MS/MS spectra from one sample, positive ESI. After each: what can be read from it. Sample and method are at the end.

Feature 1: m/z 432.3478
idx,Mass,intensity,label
1,147.1149,0.11,
2,161.1323,0.36,C12H17+
3,165.0172,0.09,
4,179.0344,0.16,
5,191.0363,0.09,
6,195.0282,0.10,
7,209.0434,0.09,
8,255.2111,0.29,C19H27+
9,273.2219,0.71,C19H29O+
10,274.2270,0.11,
11,385.3111,0.08,C26H41O2+ (CH5NO lost)
12,414.3375,1.00,C27H44NO2+ (H2O lost)
13,415.3406,0.33,
14,432.3478,0.20,C27H46NO3+ precursor
Assignment: [M+H]+ of C27H45NO3; a weak lead is CC1CNC2C(C)C3C(CC4C5CCC6CC(O)CCC6(C)C5CCC43C)OC2(O)C1 or something close to it. Class: Steroids and steroid derivatives. A better scan would help confirm this. Observed at 249 s.
Ranked candidates for C27H45NO3 [M+H]+: CC1CNC2C(C)C3C(CC4C5CCC6CC(O)CCC6(C)C5CCC43C)OC2(O)C1: 32% | CC1CNC2(CC1O)OC1CC3C4CCC5CC(O)CCC5(C)C4CCC3(C)C1C2C: 5% | Peimine, CC1CCC2N(C1)CC1C3CC4C(CC(O)C5CC(O)CCC54C)C3CCC1C2(C)O: 3% | none of these: 60%

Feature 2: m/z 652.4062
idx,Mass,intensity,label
1,161.1331,0.05,C12H17+
2,255.2112,0.23,C19H27+
3,256.2147,0.05,
4,435.2748,0.14,C25H39O6+
5,545.3479,0.18,C32H49O7+
6,546.3509,0.07,
7,574.3750,0.25,C33H52NO7+ (C2H6O3 lost)
8,575.3782,0.10,
9,592.3854,1.00,C33H54NO8+ (C2H4O2 lost)
10,593.3885,0.42,
11,594.3911,0.07,
12,634.3961,0.15,C35H56NO9+ (H2O lost)
13,635.3990,0.07,
14,652.4065,0.66,C35H58NO10+ precursor
Assignment: Ion C35H58NO10+, likely [M+H]+ of C35H57NO10; structure open. Observed at 251 s.
Ranked candidates for C35H57NO10 [M+H]+: CC(=O)OC1CC(CO)CNC12OC1CC3C4CCC5CC(OC6OC(CO)C(O)C(O)C6O)CCC5(C)C4CCC3(C)C1C2C (in silico): 21% | none of these: 79%

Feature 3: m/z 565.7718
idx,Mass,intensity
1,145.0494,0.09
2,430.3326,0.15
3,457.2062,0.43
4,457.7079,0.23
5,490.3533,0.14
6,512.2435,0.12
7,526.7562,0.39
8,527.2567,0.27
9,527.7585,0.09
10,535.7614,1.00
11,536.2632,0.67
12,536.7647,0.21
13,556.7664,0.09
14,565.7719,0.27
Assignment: Neutral losses: CH2O to 535.7614. Formula: undetermined. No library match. Observed at 252 s.

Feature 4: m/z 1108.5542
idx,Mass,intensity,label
1,145.0499,0.02,C6H9O4+
2,163.0601,0.02,
3,255.2116,0.03,C19H27+
4,273.2221,0.02,C19H29O+
5,412.3220,0.02,
6,1030.5203,0.06,
7,1031.5249,0.03,
8,1048.5334,0.52,C50H82NO22+ (C2H4O2 lost)
9,1049.5361,0.27,
10,1050.5370,0.09,
11,1051.5406,0.02,
12,1090.5427,0.06,C52H84NO23+ (H2O lost)
13,1091.5455,0.04,
14,1108.5541,1.00,C52H86NO24+ precursor
Assignment: [M+H]+ of C52H85NO24; a weak lead is CC(=O)OC1C(C)CNC2C(C)C3C(CC4C5CCC6CC(OC7OC(CO)C(OC8OC(CO)C(O)C(OC9OCC(O)C(O)C9O)C8OC8OC(CO)C(O)C(O)C8O)C(O)C7O)CCC6(C)C5CCC43C)OC21O or something close to it. Class: Steroids and steroid derivatives. A better scan would help confirm this. Observed at 252 s.
Ranked candidates for C52H85NO24 [M+H]+: CC(=O)OC1C(C)CNC2C(C)C3C(CC4C5CCC6CC(OC7OC(CO)C(OC8OC(CO)C(O)C(OC9OCC(O)C(O)C9O)C8OC8OC(CO)C(O)C(O)C8O)C(O)C7O)CCC6(C)C5CCC43C)OC21O: 14% | CC(=O)OC1CC(CO)CNC12OC1CC3C4CCC5CC(OC6OC(CO)C(OC7OC(CO)C(O)C(OC8OCC(O)C(O)C8O)C7OC7OC(CO)C(O)C(O)C7O)C(O)C6O)CCC5(C)C4CCC3(C)C1C2C (in silico): 4% | none of these: 82%

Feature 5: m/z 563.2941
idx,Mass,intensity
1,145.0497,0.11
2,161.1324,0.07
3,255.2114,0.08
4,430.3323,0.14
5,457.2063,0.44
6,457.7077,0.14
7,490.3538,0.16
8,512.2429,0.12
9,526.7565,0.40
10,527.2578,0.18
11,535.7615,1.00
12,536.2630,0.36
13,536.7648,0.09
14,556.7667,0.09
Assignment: Low-mass fragments fit 161.1324 C12H17+. Formula: undetermined. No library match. Observed at 252 s.

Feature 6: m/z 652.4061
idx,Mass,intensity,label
1,161.1324,0.06,C12H17+
2,255.2113,0.28,C19H27+
3,256.2145,0.06,
4,435.2746,0.15,C25H39O6+
5,545.3472,0.19,C32H49O7+
6,546.3513,0.08,
7,574.3740,0.28,C33H52NO7+ (C2H6O3 lost)
8,575.3767,0.11,
9,592.3849,1.00,C33H54NO8+ (C2H4O2 lost)
10,593.3884,0.42,
11,594.3918,0.08,
12,634.3961,0.14,C35H56NO9+ (H2O lost)
13,635.3976,0.06,
14,652.4056,0.60,C35H58NO10+ precursor
Assignment: Ion C35H58NO10+, likely [M+H]+ of C35H57NO10; structure open. Observed at 253 s.
Ranked candidates for C35H57NO10 [M+H]+: CC(=O)OC1CC(CO)CNC12OC1CC3C4CCC5CC(OC6OC(CO)C(O)C(O)C6O)CCC5(C)C4CCC3(C)C1C2C (in silico): 21% | none of these: 79%

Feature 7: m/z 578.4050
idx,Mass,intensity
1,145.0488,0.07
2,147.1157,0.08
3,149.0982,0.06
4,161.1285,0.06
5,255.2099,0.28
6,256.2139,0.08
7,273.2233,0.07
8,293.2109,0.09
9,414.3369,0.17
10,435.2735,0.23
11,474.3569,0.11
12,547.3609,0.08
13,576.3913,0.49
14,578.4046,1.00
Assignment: Ion formula C33H56NO7+; adduct and structure open. A better scan would help confirm this. Observed at 256 s.

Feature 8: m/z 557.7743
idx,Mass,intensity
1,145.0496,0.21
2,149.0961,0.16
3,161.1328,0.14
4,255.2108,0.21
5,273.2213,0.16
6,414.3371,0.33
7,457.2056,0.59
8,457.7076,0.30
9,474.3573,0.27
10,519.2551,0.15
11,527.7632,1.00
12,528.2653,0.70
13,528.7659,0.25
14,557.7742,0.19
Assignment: Neutral losses: CH2O to 527.7632. Low-mass fragments fit 161.1328 C12H17+, 149.0961 C10H13O+. Formula: undetermined. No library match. Observed at 256 s.

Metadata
Source given for the study: food metagenome
Acquired on: maXis
Sample: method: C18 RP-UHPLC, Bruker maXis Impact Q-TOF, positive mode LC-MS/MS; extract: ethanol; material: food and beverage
Data set: Global Foodomics dataset 3500
MassIVE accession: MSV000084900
